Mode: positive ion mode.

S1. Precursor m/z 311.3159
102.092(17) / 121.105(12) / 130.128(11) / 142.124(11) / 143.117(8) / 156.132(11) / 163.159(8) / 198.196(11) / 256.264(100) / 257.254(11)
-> Small ions: 102.092 C5H12NO+. Formula: undetermined. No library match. Elutes at 7.8 min.

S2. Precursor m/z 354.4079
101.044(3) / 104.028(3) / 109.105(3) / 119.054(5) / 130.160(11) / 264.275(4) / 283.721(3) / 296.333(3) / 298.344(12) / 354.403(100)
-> Losses from the precursor: C4H8 to 298.344. Small ions: 130.160 C8H20N+. Formula: undetermined. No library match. Elutes at 6.8 min.

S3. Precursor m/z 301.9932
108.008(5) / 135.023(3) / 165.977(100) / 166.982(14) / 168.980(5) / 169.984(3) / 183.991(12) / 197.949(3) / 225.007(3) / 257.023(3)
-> C14H9N2S3+; most likely C14H8N2S3 as [M+H]+. No structure assigned. The selected precursor is its M+1 isotope peak. Elutes at 6.2 min.

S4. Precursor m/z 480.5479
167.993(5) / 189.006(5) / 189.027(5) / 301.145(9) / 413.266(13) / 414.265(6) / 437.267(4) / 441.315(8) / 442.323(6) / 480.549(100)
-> Ion formula probably C33H70N+. This scan alone may not settle the call. Elutes at 8.2 min.

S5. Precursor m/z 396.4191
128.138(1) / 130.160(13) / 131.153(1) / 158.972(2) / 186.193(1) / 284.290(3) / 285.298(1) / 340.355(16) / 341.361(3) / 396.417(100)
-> Losses from the precursor: C4H8 to 340.355. Small ions: 131.153 C7H19N2+, 130.160 C8H20N+. Ranked ion formulas (unconfirmed): C26H54NO+ 0.47. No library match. Elutes at 9.4 min.

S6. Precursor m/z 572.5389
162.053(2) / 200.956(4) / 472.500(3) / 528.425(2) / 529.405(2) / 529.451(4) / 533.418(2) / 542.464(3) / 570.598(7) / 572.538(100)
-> Ion formula probably C38H70NO2+. This ion alone may not settle the call. Elutes at 10.1 min.

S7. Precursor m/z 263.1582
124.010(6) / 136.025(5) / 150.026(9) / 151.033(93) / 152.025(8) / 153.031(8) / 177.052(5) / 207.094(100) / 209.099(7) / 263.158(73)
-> C15H23N2S+; most likely C15H22N2S as [M+H]+. No structure assigned. Elutes at 6.1 min.
Peak formulas, by exact mass: 151.033 = C7H7N2S+; 207.094 = C11H15N2S+ loss of C4H8; 263.158 = precursor
Ranked candidates for C15H22N2S [M+H]+: N,N-dibutyl-1,3-benzothiazol-2-amine, CCCCN(CCCC)c1nc2ccccc2s1, p=51%; N,N-bis(2-methylpropyl)-1,3-benzothiazol-2-amine, CC(C)CN(CC(C)C)c1nc2ccccc2s1, p=4%; other, p=45%

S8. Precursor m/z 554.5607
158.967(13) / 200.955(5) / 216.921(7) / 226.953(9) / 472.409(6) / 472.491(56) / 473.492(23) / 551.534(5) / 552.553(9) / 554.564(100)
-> Ranked ion formulas (unconfirmed): C39H72N+ 0.16. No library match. Elutes at 8.5 min.

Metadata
Source given for the study: animalia
Mass spectrometer: maXis
Preparation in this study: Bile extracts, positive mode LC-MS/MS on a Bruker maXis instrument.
Material: bile
Method: positive mode LC-MS/MS, maXis
Dataset: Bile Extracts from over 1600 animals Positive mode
